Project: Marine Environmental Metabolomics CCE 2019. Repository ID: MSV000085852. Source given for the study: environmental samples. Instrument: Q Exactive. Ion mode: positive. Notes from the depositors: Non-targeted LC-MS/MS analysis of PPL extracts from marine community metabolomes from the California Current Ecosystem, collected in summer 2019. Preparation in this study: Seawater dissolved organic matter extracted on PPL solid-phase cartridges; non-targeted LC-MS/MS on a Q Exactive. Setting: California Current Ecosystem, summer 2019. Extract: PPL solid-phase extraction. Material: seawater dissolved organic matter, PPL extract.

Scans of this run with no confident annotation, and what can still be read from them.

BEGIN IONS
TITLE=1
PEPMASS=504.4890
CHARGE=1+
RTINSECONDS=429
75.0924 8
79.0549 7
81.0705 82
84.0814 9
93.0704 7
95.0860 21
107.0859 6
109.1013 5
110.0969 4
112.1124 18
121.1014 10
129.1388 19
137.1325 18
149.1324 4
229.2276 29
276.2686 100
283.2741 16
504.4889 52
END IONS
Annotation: Ion formula probably C32H62N3O+. This ion alone may not settle the call. Confidence 0.69.
Assigned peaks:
- 504.4889 precursor
- 276.2686 C19H34N+
- 229.2276 C13H29N2O+
- 149.1324 C11H17+
- 137.1325 C10H17+
- 129.1388 C7H17N2+
- 112.1124 C7H14N+
- 110.0969 C7H12N+
- 109.1013 C8H13+
- 107.0859 C8H11+
- 95.0860 C7H11+
- 93.0704 C7H9+
- 84.0814 C5H10N+
- 81.0705 C6H9+
- 79.0549 C6H7+
- 75.0924 C3H11N2+

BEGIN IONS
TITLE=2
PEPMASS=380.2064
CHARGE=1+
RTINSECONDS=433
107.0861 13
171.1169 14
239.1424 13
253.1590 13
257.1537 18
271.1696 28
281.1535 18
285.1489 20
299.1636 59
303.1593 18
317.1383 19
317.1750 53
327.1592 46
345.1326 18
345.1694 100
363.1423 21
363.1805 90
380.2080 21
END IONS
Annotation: Ion C20H30NO6+, likely [M+NH4]+ of C20H26O6; structure open. Confidence 0.98.
Assigned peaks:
- 380.2080 precursor
- 363.1805 C20H27O6+ (loss of NH3)
- 327.1592 C20H23O4+ (loss of 2 H2O + NH3)
- 317.1750 C19H25O4+ (loss of CH5NO2)
- 303.1593 C18H23O4+ (loss of C2H7NO2)
- 285.1489 C18H21O3+ (loss of C2H9NO3)
- 271.1696 C18H23O2+
- 257.1537 C17H21O2+
- 253.1590 C18H21O+
- 171.1169 C13H15+
- 107.0861 C8H11+

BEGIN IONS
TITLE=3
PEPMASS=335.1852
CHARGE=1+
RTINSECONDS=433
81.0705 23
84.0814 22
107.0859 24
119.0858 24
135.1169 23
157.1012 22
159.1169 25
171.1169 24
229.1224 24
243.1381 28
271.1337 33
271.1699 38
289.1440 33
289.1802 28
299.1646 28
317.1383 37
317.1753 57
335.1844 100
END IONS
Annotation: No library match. No confident formula. Precursor loses H2O to 317.1753, CH2O2 to 289.1802, C2H6O to 289.1440, CH2O2 + H2O to 271.1699. Small ions: 159.1169 C12H15+, 157.1012 C12H13+, 135.1169 C10H15+, 119.0858 C9H11+, 107.0859 C8H11+, 84.0814 C5H10N+, 81.0705 C6H9+. Commonly read as 84.0814 (lysine or pipecolate immonium), though other structures fit.

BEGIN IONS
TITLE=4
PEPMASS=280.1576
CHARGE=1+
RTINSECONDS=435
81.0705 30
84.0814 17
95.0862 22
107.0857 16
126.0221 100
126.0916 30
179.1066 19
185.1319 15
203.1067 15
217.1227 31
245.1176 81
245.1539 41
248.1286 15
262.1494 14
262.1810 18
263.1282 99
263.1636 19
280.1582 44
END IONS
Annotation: Ion formula probably C12H26NO4S+.

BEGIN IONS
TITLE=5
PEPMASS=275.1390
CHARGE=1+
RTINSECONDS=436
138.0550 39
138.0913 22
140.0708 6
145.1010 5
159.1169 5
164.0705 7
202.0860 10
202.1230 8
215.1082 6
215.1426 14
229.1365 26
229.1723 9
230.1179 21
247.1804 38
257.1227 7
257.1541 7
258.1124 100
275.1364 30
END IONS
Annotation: Ion C15H19N2O3+, likely [M+H]+ of C15H18N2O3; structure open. Confidence 0.82.
Assigned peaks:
- 258.1124 C15H16NO3+ (loss of NH3)
- 230.1179 C14H16NO2+ (loss of CH3NO)
- 215.1082 C14H15O2+ (loss of CH4N2O)
- 202.1230 C13H16NO+ (loss of C2H3NO2)
- 202.0860 C12H12NO2+ (loss of C3H7NO)
- 164.0705 C9H10NO2+
- 159.1169 C12H15+
- 140.0708 C7H10NO2+
- 138.0913 C8H12NO+
- 138.0550 C7H8NO2+

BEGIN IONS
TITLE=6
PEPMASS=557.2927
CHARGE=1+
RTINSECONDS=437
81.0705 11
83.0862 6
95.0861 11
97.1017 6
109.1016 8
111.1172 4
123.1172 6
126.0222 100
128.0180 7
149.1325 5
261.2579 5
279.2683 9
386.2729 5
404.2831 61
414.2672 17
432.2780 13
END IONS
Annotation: Ion C24H49N2O8S2+, likely [M+H]+ of C24H48N2O8S2; structure open. Confidence 0.78.
Possible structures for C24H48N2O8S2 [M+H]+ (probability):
- O=C(CCCCCCCCCCCCCCCCCCC(=O)NCCS(=O)(=O)O)NCCS(=O)(=O)O (in silico), p=0.10
- none of these, p=0.90
Assigned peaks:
- 432.2780 C22H42NO5S+
- 404.2831 C21H42NO4S+
- 386.2729 C21H40NO3S+
- 279.2683 C19H35O+
- 261.2579 C19H33+
- 149.1325 C11H17+
- 126.0222 C2H8NO3S+
- 123.1172 C9H15+
- 111.1172 C8H15+
- 109.1016 C8H13+
- 97.1017 C7H13+
- 95.0861 C7H11+
- 83.0862 C6H11+
- 81.0705 C6H9+

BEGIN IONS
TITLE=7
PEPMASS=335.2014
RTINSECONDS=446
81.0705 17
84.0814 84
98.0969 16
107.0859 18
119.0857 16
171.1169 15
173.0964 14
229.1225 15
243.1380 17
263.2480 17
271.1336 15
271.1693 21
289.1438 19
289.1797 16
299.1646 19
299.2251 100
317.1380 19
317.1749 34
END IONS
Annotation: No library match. No confident formula. Precursor loses HCl to 299.2251. Small ions: 171.1169 C13H15+, 119.0857 C9H11+, 107.0859 C8H11+, 98.0969 C6H12N+, 84.0814 C5H10N+, 81.0705 C6H9+. Commonly read as 84.0814 (lysine or pipecolate immonium), though other structures fit.

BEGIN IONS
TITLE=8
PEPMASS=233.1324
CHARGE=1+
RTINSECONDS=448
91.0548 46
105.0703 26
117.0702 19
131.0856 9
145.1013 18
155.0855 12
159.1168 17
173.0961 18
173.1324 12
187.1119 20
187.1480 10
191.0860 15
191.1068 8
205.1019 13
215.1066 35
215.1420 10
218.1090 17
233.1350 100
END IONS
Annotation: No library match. No confident formula. Precursor loses C2H4 to 205.1019, C3H6 to 191.0860, C6H6 to 155.0855. Small ions: 117.0702 C9H9+, 105.0703 C8H9+, 91.0548 C7H7+. Commonly read as 91.0548 (benzyl or tropylium), though other structures fit.

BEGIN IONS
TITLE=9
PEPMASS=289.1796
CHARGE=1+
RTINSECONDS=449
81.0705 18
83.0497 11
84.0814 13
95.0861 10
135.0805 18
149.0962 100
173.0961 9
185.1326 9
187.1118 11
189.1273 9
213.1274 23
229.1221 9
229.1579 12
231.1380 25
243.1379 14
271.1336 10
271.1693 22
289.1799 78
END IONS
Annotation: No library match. No confident formula. Precursor loses H2O to 271.1693, C2H6O to 243.1379. Small ions: 173.0961 C12H13O+, 149.0962 C10H13O+, 135.0805 C9H11O+, 95.0861 C7H11+, 84.0814 C5H10N+, 83.0497 C5H7O+, 81.0705 C6H9+.

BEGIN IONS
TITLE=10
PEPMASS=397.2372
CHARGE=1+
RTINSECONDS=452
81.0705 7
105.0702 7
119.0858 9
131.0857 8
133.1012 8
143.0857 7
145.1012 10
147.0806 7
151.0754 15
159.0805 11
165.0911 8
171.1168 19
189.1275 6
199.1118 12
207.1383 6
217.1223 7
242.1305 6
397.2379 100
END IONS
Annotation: Ion C25H33O4+, likely [M+H]+ of C25H32O4; structure open. Confidence 0.83.
Assigned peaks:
- 397.2379 precursor
- 242.1305 C16H18O2+•
- 217.1223 C14H17O2+
- 207.1383 C13H19O2+
- 199.1118 C14H15O+
- 189.1275 C13H17O+
- 171.1168 C13H15+
- 165.0911 C10H13O2+
- 159.0805 C11H11O+
- 151.0754 C9H11O2+
- 147.0806 C10H11O+
- 143.0857 C11H11+
- 131.0857 C10H11+
- 119.0858 C9H11+
- 105.0702 C8H9+
- 81.0705 C6H9+

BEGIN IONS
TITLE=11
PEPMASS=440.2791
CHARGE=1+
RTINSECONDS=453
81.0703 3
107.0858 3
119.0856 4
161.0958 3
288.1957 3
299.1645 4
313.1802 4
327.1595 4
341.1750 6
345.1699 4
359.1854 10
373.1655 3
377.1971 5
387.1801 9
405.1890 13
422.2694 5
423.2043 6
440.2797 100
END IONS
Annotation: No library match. No confident formula. Precursor loses H2O to 422.2694. Small ions: 119.0856 C9H11+, 107.0858 C8H11+, 81.0703 C6H9+.

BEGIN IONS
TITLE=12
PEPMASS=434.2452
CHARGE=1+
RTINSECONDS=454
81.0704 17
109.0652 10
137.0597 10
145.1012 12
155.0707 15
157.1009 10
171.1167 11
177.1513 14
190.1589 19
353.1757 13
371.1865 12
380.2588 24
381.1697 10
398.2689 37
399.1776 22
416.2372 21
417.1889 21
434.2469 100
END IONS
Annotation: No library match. No confident formula. Precursor loses H2O to 416.2372, HCl to 398.2689. Small ions: 155.0707 C8H11O3+, 109.0652 C7H9O+, 81.0704 C6H9+.

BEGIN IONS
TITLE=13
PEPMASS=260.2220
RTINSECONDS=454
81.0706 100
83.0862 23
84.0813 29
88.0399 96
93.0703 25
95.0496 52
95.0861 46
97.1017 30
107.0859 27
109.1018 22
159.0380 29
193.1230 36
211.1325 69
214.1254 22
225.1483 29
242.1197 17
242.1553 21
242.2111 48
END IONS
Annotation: Ion formula probably C14H30NO3+. Confidence 0.84.
Assigned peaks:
- 109.1018 C8H13+
- 107.0859 C8H11+
- 97.1017 C7H13+
- 95.0861 C7H11+
- 95.0496 C6H7O+
- 93.0703 C7H9+
- 88.0399 C3H6NO2+
- 84.0813 C5H10N+
- 83.0862 C6H11+
- 81.0706 C6H9+

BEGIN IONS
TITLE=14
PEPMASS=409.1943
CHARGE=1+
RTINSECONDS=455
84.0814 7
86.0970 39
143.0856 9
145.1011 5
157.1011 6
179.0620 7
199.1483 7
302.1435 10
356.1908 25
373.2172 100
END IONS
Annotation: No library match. No confident formula. Small ions: 143.0856 C11H11+, 86.0970 C5H12N+, 84.0814 C5H10N+. Commonly read as 86.0970 (leucine or isoleucine immonium), though other structures fit.

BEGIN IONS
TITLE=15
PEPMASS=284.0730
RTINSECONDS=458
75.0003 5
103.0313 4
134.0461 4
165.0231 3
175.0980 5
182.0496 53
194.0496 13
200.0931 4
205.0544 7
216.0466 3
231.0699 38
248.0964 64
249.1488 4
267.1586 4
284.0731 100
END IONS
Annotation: Ion C11H15ClN5S+, likely [M+H]+ of C11H14ClN5S; structure open. Confidence 0.78.
Assigned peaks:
- 284.0731 precursor
- 248.0964 C11H14N5S+ (loss of HCl)
- 205.0544 C9H9N4S+ (loss of C2H6ClN)
- 200.0931 C10H10N5+ (loss of CH5ClS)
- 194.0496 C7H8N5S+ (loss of C4H7Cl)
- 182.0496 C6H8N5S+
- 175.0980 C9H11N4+
- 165.0231 C6H5N4S+
- 134.0461 C5H4N5+
- 103.0313 C5H8Cl+
- 75.0003 C3H4Cl+
